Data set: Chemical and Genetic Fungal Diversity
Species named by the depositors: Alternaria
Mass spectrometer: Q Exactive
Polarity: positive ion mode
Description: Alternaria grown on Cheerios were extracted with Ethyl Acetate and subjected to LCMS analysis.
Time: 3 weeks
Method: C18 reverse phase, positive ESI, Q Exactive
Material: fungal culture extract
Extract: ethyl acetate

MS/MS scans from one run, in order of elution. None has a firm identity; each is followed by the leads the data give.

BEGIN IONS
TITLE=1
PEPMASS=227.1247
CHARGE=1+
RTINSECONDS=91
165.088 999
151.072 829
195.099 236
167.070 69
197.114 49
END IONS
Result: Formula candidates: C10H20NaO4+ 0.11. Precursor loses CH4O to 195.099.

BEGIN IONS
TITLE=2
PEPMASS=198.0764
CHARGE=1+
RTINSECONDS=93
153.091 999
125.023 528 C6H5O3+ (loss of C3H7NO)
181.086 520
142.050 444 C6H8NO3+ (loss of C3H4O)
139.039 354 C7H7O3+ (loss of C2H5NO)
125.059 316 C7H9O2+ (loss of C2H3NO2)
180.101 307
139.075 245 C8H11O2+ (loss of CHNO2)
115.039 148 C5H7O3+ (loss of C4H5NO)
111.080 147 C7H11O+ (loss of C2HNO3)
97.028 112 C5H5O2+
156.102 99
122.060 92 C7H8NO+ (loss of C2H4O3)
135.080 90
100.039 88 C4H6NO2+ (loss of C5H6O2)
83.013 88 C4H3O2+
171.101 85
138.091 69
END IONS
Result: Ion formula probably C9H12NO4+. This ion alone may not settle the call.

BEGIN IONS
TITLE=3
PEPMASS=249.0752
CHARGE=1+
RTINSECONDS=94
249.075 999 C13H13O5+ (precursor)
221.047 124
190.072 101
208.096 94
221.080 82 C12H13O4+ (loss of CO)
155.070 69
109.065 69 C7H9O+
139.039 62 C7H7O3+
203.069 61 C12H11O3+ (loss of CH2O2)
123.044 53 C7H7O2+
124.073 51
205.086 47 C12H13O3+ (loss of CO2)
231.064 38 C13H11O4+ (loss of H2O)
175.075 29 C11H11O2+ (loss of C2H2O3)
67.054 28 C5H7+
163.005 27
95.049 24 C6H7O+
141.054 23 C7H9O3+
END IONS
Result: Composition C13H13O5+; not identified further.

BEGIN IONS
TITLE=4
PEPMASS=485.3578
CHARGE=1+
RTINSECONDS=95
102.091 999 C5H12NO+
485.357 425 C26H49N2O6+ (precursor)
302.196 143 C15H28NO5+ from *OC(=O)CCC(=O)OC1CC(C)(C)N(CCO)C(C)(C)C1
123.117 85 C9H15+
184.169 49 C11H22NO+ from *C1CC(C)(C)N(CCO)C(C)(C)C1
END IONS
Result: [M+H]+ of C26H48N2O6, probably CC1(C)CC(OC(=O)CCC(=O)OC2CC(C)(C)N(CCO)C(C)(C)C2)CC(C)(C)N1CCO. Likely class: Piperidines.
Possible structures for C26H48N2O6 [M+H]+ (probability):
- CC1(C)CC(OC(=O)CCC(=O)OC2CC(C)(C)N(CCO)C(C)(C)C2)CC(C)(C)N1CCO (0.72)
- CCON1C(C)(C)CC(OC(=O)CCC(=O)OC2CC(C)(C)N(OCC)C(C)(C)C2)CC1(C)C (0.04)
- not listed (0.24)

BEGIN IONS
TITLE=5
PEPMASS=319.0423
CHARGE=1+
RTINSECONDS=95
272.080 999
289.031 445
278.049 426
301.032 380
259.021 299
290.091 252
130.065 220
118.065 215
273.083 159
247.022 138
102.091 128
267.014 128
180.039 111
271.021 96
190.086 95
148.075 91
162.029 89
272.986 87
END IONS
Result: Ion formula probably C13H12NaO8+. This scan alone may not settle the call. Much of the strong signal is not assigned to this ion.

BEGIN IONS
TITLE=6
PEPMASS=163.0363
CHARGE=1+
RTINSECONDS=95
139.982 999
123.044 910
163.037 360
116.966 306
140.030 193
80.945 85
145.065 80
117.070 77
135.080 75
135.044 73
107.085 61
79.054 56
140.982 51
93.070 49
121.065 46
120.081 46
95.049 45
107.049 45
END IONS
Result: Composition C7H8NaO3+; not identified further. This ion alone may not settle the call.

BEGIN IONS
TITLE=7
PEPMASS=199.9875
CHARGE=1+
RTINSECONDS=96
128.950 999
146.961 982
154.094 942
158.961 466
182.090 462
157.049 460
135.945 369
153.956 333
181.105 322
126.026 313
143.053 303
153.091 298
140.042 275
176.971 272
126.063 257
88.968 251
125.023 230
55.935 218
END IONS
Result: Probably not a sample metabolite as such: iron adduct ion, FeC5H8N2O3+. This scan alone may not settle the call.

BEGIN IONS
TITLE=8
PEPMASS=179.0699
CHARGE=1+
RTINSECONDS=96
161.059 999 C10H9O2+ (loss of H2O)
120.044 874
179.070 843 C10H11O3+ (precursor)
119.049 677 C8H7O+ (loss of C2H4O2)
133.065 524 C9H9O+ (loss of CH2O2)
149.059 436 C9H9O2+ (loss of CH2O)
121.065 297 C8H9O+ (loss of C2H2O2)
56.965 279
58.065 255
138.055 249
91.054 218 C7H7+ (loss of C3H4O3)
137.059 198 C8H9O2+ (loss of C2H2O)
105.070 196 C8H9+ (loss of C2H2O3)
160.075 182
135.044 161 C8H7O2+ (loss of C2H4O)
95.049 158 C6H7O+ (loss of C4H4O2)
57.070 152
116.002 140
END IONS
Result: Ion C10H11O3+, likely [M+H]+ of C10H10O3; structure open.

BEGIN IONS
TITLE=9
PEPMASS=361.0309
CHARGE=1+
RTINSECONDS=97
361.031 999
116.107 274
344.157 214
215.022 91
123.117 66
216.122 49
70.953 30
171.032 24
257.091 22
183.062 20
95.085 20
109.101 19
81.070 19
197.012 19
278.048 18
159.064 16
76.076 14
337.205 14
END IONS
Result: Fragments with one fitting formula: 123.117 C9H15+, 116.107 C6H14NO+, 109.101 C8H13+, 95.085 C7H11+, 81.070 C6H9+, 76.076 C3H10NO+.

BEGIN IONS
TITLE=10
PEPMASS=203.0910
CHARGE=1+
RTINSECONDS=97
143.070 999 C7H11O3+ (loss of C2H4O2)
113.059 877 C6H9O2+ (loss of C3H6O3)
125.059 685 C7H9O2+ (loss of C2H6O3)
79.054 635 C6H7+
71.049 345 C4H7O+
83.049 319 C5H7O+
97.065 246 C6H9O+
62.060 183
139.982 160
161.080 135 C7H13O4+ (loss of C2H2O)
163.036 121
107.049 114 C7H7O+ (loss of C2H8O4)
95.049 104 C6H7O+
161.060 101
102.091 87
69.070 67 C5H9+
175.075 66
67.054 65 C5H7+
END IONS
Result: Ion C9H15O5+, likely [M+H]+ of C9H14O5; structure open.

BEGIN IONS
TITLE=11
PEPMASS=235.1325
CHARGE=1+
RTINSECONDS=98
235.132 999 C14H19O3+ (precursor)
217.085 498
189.091 201 C12H13O2+ (loss of C2H6O)
175.111 172 C12H15O+ (loss of C2H4O2)
175.075 169 C11H11O2+ (loss of C3H8O)
159.065 156
161.096 155 C11H13O+ (loss of C3H6O2)
157.101 147 C12H13+ (loss of C2H6O3)
159.116 142 C12H15+ (loss of C2H4O3)
189.127 134 C13H17O+ (loss of CH2O2)
191.070 122 C11H11O3+ (loss of C3H8)
185.096 121 C13H13O+ (loss of CH6O2)
147.117 115 C11H15+ (loss of C3H4O3)
203.106 107 C13H15O2+ (loss of CH4O)
139.039 102 C7H7O3+ (loss of C7H12)
207.065 86
119.085 85 C9H11+
185.060 83
END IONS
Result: Composition C14H19O3+; not identified further. Likely class: Pyrans.
Possible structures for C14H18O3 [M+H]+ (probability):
- Phomenin B, CC=C(C)C=C(C)c1cc(OC)c(C)c(=O)o1 (0.11)
- CC=C(C)C=C(C)c1oc(=O)cc(OC)c1C (0.07)
- not listed (0.82)

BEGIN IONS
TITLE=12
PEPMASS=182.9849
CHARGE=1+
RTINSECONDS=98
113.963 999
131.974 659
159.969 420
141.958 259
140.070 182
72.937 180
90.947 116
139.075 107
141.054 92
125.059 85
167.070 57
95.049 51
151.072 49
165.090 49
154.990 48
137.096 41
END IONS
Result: Reads as inorganic or metal-containing ion.

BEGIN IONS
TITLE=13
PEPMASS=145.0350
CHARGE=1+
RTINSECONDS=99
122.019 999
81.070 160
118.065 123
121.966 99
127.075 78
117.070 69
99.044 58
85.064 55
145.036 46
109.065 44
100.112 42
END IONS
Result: Fragments with one fitting formula: 99.044 C5H7O2+.

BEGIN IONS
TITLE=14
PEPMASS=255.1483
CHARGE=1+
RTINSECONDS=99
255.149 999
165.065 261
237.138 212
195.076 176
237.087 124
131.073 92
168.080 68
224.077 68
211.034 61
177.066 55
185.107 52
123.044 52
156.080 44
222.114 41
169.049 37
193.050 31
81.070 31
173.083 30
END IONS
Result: Probably not a sample metabolite as such: calcium adduct ion, CaC10H23N4O+.

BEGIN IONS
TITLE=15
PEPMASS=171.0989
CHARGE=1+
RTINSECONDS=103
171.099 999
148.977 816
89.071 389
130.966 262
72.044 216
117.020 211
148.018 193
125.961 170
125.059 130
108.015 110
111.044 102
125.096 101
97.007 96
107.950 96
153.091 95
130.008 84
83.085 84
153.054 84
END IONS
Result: Fragments with one fitting formula: 125.059 C7H9O2+, 111.044 C6H7O2+.

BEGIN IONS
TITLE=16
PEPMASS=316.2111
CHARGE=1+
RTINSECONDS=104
102.091 999 C5H12NO+
316.211 627 C16H30NO5+ (precursor)
123.117 241 C9H15+
216.123 89 C10H18NO4+
62.060 61 C2H8NO+
81.070 53 C6H9+
115.039 50 C5H7O3+
END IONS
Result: Ion C16H30NO5+, likely [M+H]+ of C16H29NO5; structure open.
Possible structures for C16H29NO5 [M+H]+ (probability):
- COC(=O)CCC(=O)OCCN1C(C)(C)CC(O)CC1(C)C (0.11)
- CC1(C)CC(OC(=O)CCCC(=O)O)CC(C)(C)N1CCO (in silico) (0.03)
- COC(=O)CCC(=O)OC1CC(C)(C)N(CCO)C(C)(C)C1 (in silico) (0.03)
- not listed (0.83)

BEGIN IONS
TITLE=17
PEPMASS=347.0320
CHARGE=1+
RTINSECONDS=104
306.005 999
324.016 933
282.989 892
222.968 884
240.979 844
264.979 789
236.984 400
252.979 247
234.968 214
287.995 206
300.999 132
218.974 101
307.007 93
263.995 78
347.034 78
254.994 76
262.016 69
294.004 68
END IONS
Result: Probably not a sample metabolite as such: iron adduct ion, FeC14H15N2O5+.

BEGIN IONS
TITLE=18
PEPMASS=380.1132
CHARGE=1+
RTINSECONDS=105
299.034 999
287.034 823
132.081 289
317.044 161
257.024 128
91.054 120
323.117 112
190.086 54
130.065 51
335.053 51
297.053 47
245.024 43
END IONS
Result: Formula candidates: C16H23NNaO6S+ 0.11. Fragments with one fitting formula: 132.081 C9H10N+, 130.065 C9H8N+, 91.054 C7H7+.

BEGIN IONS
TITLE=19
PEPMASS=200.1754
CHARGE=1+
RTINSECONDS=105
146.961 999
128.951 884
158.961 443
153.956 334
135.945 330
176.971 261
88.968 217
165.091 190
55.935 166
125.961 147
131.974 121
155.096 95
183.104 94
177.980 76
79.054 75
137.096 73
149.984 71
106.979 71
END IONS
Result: Unassigned.

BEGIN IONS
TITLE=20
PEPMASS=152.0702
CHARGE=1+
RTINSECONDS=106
110.060 999 C6H8NO+ (loss of C2H2O)
152.070 219 C8H10NO2+ (precursor)
117.020 139
79.054 103 C6H7+ (loss of C2H3NO2)
123.044 101 C7H7O2+ (loss of CH3N)
107.085 97
111.044 97 C6H7O2+ (loss of C2H3N)
93.070 90 C7H9+ (loss of CHNO2)
111.968 86
95.049 86 C6H7O+ (loss of C2H3NO)
125.060 78 C7H9O2+ (loss of HCN)
111.080 78
105.033 78 C7H5O+ (loss of CH5NO)
83.049 77 C5H7O+ (loss of C3H3NO)
107.049 73 C7H7O+ (loss of CH3NO)
135.044 69 C8H7O2+ (loss of NH3)
135.080 66
108.015 66
END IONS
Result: Ion C8H10NO2+, likely [M+H]+ of C8H9NO2; structure open.
Possible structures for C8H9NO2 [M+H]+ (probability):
- Acetaminophen, CC(=O)Nc1ccc(O)cc1 (0.46)
- 3-Acetamidophenol, CC(=O)Nc1cccc(O)c1 (0.11)
- 2-Acetamidophenol, CC(=O)Nc1ccccc1O (0.04)
- not listed (0.39)

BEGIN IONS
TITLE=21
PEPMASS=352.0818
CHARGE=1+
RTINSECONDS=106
299.034 999 C13H13Cl2N2O2+ (loss of 2 H2O + NH3)
287.034 927 C12H13Cl2N2O2+ (loss of CH7NO2)
255.008 254 C11H9Cl2N2O+ (loss of C2H11NO3)
256.017 253 C11H10Cl2N2O+•
257.024 236 C11H11Cl2N2O+ (loss of C2H9NO3)
243.009 159
146.060 139 C9H8NO+
190.085 131 C11H12NO2+
244.016 117 C10H10Cl2N2O+•
317.044 116 C13H15Cl2N2O3+ (loss of H2O + NH3)
245.023 109 C10H11Cl2N2O+
323.001 97
178.042 88 C10H9ClN+
145.076 85 C9H9N2+
300.036 79
118.065 74 C8H8N+
130.065 71 C9H8N+
269.022 60
END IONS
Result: [M+NH4]+ of C13H16Cl2N2O4; best candidate, uncertain: CC(=O)Nc1ccc(C(O)C(CO)NC(=O)C(Cl)Cl)cc1.
Possible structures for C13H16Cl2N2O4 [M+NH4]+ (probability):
- CC(=O)Nc1ccc(C(O)C(CO)NC(=O)C(Cl)Cl)cc1 (0.63)
- CC(=O)Nc1cccc(C(O)C(CO)NC(=O)C(Cl)Cl)c1 (in silico) (0.03)
- not listed (0.34)

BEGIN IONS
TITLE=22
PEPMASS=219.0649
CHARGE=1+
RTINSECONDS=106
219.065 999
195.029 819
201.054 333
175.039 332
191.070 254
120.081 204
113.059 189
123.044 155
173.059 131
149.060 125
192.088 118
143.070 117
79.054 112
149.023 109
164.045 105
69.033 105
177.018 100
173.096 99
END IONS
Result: Precursor loses H2O to 201.054, CO to 191.070, C3H6 to 177.018, CH2O2 to 173.059. Fragments with one fitting formula: 143.070 C7H11O3+, 123.044 C7H7O2+, 113.059 C6H9O2+, 79.054 C6H7+, 69.033 C4H5O+.

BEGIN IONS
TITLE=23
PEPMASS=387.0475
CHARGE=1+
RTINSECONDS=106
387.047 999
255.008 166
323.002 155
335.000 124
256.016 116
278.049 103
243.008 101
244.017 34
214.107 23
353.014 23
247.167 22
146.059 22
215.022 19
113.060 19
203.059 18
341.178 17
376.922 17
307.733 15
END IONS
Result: Fragments with one fitting formula: 113.060 C6H9O2+.

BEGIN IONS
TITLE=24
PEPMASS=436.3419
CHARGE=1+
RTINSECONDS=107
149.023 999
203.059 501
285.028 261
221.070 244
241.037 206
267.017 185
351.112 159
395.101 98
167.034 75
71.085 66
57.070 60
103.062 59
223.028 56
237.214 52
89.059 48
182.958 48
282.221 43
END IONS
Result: Composition C26H46NO4+; not identified further. This scan alone may not settle the call.

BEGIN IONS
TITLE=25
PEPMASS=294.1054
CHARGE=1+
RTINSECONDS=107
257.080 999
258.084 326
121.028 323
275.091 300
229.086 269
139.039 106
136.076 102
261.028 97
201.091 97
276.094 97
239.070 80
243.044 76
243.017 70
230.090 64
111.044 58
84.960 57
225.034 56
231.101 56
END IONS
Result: Fragments with one fitting formula: 139.039 C7H7O3+, 136.076 C8H10NO+, 111.044 C6H7O2+.
